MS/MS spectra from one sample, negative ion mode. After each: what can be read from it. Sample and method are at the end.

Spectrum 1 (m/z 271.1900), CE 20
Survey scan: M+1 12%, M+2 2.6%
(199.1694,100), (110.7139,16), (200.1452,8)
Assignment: Ion C15H27O4-, likely [M-H]- of C15H28O4; structure open. This scan alone may not settle the call. Confidence 0.84. RT 1.7 min.
Annotated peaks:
- 199.1694 C12H23O2- (C3H4O2 lost)

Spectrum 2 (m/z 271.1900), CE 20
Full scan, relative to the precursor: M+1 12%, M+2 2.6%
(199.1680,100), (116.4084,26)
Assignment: The ion is C15H27O4-. This scan alone may not settle the call. Much of the strong signal is not assigned to this ion. RT 1.7 min.

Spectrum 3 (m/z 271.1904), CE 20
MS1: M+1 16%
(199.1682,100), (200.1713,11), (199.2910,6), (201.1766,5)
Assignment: Ion C15H27O4-, likely [M-H]- of C15H28O4; structure open. Confidence 0.86. RT 1.7 min.
Annotated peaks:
- 199.1682 C12H23O2- (C3H4O2 lost)

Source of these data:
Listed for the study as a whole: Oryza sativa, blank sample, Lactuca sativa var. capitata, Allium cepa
MS platform: Waters Xevo G2 Q-Tof
Sample: tissue: leaf, stem; organism: Lactuca sativa var. capitata; cultivar: Berkeley
Data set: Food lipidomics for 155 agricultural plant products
